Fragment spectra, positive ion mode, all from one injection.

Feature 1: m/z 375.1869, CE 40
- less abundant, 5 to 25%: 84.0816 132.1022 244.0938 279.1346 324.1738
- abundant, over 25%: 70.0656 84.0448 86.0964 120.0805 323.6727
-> Best ion formula, uncertain: C15H27N4O7+. This spectrum alone may not be enough to confirm it. Estimated probability 0.75. Retention 2.7 min.
Peak assignments: 279.1346 C14H19N2O4+ (CH8N2O3 lost); 244.0938 C9H14N3O5+; 132.1022 C6H14NO2+; 120.0805 C8H10N+; 86.0964 C5H12N+; 84.0816 C5H10N+; 84.0448 C4H6NO+; 70.0656 C4H8N+
Candidates for C15H26N4O7 [M+H]+, with the chance of each: Leu-Asn-Glu, CC(C)CC(N)C(=O)NC(CC(N)=O)C(=O)NC(CCC(=O)O)C(=O)O: 0.19; Ile-Asn-Glu, CCC(C)C(N)C(=O)NC(CC(N)=O)C(=O)NC(CCC(=O)O)C(=O)O: 0.04; none of these: 0.77

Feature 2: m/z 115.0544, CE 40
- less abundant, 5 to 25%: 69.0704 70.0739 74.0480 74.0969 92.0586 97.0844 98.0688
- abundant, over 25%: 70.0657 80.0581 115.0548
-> No annotation. The spectrum may be mixed. Retention 2.7 min.

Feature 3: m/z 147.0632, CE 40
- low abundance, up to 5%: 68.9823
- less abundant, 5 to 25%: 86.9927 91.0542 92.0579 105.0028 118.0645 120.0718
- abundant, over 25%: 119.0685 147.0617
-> Composition C9H8NO+; not identified further. The selected precursor is its M+1 isotope peak. The spectrum may be mixed. Retention 2.7 min.

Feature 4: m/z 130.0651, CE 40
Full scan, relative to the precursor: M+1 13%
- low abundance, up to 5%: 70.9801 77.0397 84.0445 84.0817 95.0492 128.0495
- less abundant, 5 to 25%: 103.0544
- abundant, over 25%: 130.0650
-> Best ion formula, uncertain: C9H8N+. Possibly formed in the source. Retention 2.7 min.

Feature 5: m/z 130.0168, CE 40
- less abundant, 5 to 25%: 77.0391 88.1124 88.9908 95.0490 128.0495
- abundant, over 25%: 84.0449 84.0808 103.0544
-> By mass alone: 95.0490 C6H7O+. The spectrum may be mixed. Retention 2.7 min.

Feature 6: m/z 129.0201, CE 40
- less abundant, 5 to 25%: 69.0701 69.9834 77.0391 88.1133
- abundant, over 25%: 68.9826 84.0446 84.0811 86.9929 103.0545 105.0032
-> No confident match or formula. The spectrum may be mixed. Retention 2.7 min.

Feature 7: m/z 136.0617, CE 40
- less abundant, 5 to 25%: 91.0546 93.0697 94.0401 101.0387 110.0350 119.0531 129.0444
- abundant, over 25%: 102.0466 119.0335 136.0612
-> Composition C5H6N5+; not identified further. The spectrum may be mixed. Retention 2.7 min.

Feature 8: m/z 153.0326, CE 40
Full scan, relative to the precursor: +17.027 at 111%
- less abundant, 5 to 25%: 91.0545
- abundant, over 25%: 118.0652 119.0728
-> By mass alone: 118.0652 C8H8N+, 91.0545 C7H7+. Retention 2.7 min.

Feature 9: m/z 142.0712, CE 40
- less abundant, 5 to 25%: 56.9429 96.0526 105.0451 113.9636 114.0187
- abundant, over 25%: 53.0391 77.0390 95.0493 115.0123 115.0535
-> Likely inorganic or metal-containing ion. This scan alone may not settle the call. Estimated probability 0.78. The spectrum may be mixed. Retention 2.7 min.

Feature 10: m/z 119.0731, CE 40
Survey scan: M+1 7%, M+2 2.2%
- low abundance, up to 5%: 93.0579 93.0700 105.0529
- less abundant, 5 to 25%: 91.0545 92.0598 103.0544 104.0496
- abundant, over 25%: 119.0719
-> By mass alone: 104.0496 C7H6N+, 103.0544 C8H7+, 91.0545 C7H7+. Retention 2.7 min.

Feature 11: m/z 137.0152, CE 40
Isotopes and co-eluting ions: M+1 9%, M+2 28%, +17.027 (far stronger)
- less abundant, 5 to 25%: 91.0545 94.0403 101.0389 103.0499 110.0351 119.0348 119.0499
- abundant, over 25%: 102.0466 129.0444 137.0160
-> Best ion formula, uncertain: C8H6Cl+. Estimated probability 0.50. Retention 2.7 min.
Peak assignments: 137.0160 C8H6Cl+ precursor; 102.0466 C8H6+•; 101.0389 C8H5+ (HCl lost)

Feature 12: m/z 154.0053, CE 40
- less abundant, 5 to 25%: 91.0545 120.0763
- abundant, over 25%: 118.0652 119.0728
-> No annotation. The spectrum may be mixed. Retention 2.7 min.

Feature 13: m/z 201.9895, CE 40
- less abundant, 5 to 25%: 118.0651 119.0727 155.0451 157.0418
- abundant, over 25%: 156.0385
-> No confident match or formula. The spectrum may be mixed. Retention 2.7 min.

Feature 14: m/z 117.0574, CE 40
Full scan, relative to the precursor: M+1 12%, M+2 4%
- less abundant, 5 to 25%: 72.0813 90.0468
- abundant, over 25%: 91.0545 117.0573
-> Unknown. Retention 2.7 min.

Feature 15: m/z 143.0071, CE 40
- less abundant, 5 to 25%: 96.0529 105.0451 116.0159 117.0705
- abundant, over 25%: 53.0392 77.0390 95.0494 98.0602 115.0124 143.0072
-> Best ion formula, uncertain: C7H6ClO+. The selected precursor is its M+2 isotope peak. Retention 2.7 min.

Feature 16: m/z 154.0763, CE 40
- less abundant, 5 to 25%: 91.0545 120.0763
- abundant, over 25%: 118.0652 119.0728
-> By mass alone: 91.0545 C7H7+. The spectrum may be mixed. Retention 2.7 min.

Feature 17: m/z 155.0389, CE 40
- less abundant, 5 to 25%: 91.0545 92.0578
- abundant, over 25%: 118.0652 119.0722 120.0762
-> By mass alone: 91.0545 C7H7+. The spectrum may be mixed. Retention 2.7 min.

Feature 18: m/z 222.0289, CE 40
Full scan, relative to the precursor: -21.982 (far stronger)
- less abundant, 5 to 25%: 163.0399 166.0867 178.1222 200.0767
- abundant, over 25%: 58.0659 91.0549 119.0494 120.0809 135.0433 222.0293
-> [M+Na]+ of C9H10ClNO2, probably Fenclonine, NC(Cc1ccc(Cl)cc1)C(=O)O. Likely class: Carboxylic acids and derivatives. This ion alone may not settle the call. Estimated probability 0.81. Retention 2.7 min.
Peak assignments: 222.0293 C9H10ClNNaO2+ precursor; 135.0433 C8H7O2+ (CH3ClNNa lost); 120.0809 C8H10N+ phenylalanine immonium; 119.0494 C8H7O+; 91.0549 C7H7+ benzyl/tropylium; 58.0659 C3H8N+

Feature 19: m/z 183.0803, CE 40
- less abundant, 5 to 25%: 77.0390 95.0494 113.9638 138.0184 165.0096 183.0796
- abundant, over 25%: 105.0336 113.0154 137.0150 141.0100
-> [M+H]+ of C13H10O; best candidate, uncertain: Benzophenone, O=C(c1ccccc1)c1ccccc1. Much of the strong signal is not assigned to this ion. The spectrum may be mixed. Retention 2.7 min.

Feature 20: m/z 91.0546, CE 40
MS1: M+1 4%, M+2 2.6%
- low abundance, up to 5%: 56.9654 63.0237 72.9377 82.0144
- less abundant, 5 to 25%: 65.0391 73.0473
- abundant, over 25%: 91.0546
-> Likely siloxane background ion. Estimated probability 0.95. Retention 2.8 min.

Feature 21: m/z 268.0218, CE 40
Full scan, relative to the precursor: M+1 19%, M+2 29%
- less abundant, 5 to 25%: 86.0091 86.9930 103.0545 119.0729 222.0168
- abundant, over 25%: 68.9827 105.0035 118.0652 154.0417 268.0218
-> Mass differences fit CH2O2 to 222.0168. Retention 2.8 min.

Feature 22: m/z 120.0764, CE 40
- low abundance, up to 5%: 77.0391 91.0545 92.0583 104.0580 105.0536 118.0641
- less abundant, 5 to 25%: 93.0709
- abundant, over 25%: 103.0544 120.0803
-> Unknown. The spectrum may be mixed. Retention 2.8 min.

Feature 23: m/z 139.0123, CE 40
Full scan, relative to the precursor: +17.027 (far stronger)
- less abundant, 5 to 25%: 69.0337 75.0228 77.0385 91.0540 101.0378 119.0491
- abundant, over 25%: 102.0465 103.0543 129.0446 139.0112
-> Unassigned. Retention 2.8 min.

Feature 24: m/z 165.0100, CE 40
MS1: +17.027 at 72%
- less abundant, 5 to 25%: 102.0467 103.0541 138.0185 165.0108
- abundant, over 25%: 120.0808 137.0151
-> Mass differences fit CO to 137.0151. Retention 2.8 min.

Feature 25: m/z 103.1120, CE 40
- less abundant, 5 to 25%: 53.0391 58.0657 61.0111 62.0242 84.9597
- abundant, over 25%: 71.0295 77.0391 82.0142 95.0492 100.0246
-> By mass alone: 58.0657 C3H8N+. Retention 2.8 min.

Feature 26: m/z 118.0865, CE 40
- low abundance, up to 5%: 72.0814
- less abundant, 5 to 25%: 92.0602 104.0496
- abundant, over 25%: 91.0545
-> Best ion formula, uncertain: C5H12NO2+. The spectrum may be mixed. Retention 2.8 min.

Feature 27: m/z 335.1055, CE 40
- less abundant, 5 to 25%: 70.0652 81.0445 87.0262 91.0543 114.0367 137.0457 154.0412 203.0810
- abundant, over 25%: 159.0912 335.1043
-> By mass alone: 137.0457 C5H5N4O+, 91.0543 C7H7+, 81.0445 C4H5N2+, 70.0652 C4H8N+. Retention 2.8 min.

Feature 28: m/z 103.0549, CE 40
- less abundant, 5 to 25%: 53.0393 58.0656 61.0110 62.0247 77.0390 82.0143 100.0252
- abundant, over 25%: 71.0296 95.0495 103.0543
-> Mass differences fit CH4O to 71.0296. By mass alone: 77.0390 C6H5+. The spectrum may be mixed. Retention 2.8 min.

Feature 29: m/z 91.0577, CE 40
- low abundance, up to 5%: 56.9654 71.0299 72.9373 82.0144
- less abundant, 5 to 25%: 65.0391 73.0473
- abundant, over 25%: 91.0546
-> Likely siloxane background ion. Estimated probability 0.95. The spectrum may be mixed. Retention 2.8 min.

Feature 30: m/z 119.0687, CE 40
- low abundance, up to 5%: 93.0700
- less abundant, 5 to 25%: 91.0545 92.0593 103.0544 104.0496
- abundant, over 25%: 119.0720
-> Best ion formula, uncertain: C8H8N+. The selected precursor is its M+1 isotope peak. Estimated probability 0.60. The spectrum may be mixed. Retention 2.8 min.

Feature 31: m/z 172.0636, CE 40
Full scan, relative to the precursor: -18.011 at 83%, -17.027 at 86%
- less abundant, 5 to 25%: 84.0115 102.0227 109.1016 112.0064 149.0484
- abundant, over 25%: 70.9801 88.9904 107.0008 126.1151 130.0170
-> Mass differences fit C3H6 to 130.0170. By mass alone: 109.1016 C8H13+. Retention 2.8 min.

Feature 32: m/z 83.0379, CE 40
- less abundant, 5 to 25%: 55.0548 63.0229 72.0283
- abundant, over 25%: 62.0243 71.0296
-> No annotation. The spectrum may be mixed. Retention 2.8 min.

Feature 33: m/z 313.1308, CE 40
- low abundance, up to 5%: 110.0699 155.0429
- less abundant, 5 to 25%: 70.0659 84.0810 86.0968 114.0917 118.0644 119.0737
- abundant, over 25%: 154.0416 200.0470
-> By mass alone: 114.0917 C6H12NO+, 86.0968 C5H12N+, 84.0810 C5H10N+. Ranked ion formulas (unconfirmed): C14H22N2O4P+ (69% of fragment height); C15H22ClN2O3+ (63% of fragment height). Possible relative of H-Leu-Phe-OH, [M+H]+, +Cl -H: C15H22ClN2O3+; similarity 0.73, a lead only. Retention 2.8 min.

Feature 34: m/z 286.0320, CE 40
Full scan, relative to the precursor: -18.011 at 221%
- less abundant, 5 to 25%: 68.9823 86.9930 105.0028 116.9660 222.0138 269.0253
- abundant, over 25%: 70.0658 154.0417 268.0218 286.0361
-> Mass differences fit H2O to 268.0218. Retention 2.8 min.

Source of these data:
Organism or sample type: Homo sapiens
Mass spectrometer: Thermo Q Exactive HF-X Orbitrap
Strain: SNU-668 Erastin-resistant
Genotype: ESRP1 knockdown (shRNA)
Method: positive ion mode
Material: gastric cancer cells
Sample metadata: chromatography: Reversed phase; ACQUITY UPLC HSS T3 (100 x 2.1 mm, 1.8 µm); treatment: Knockout
Data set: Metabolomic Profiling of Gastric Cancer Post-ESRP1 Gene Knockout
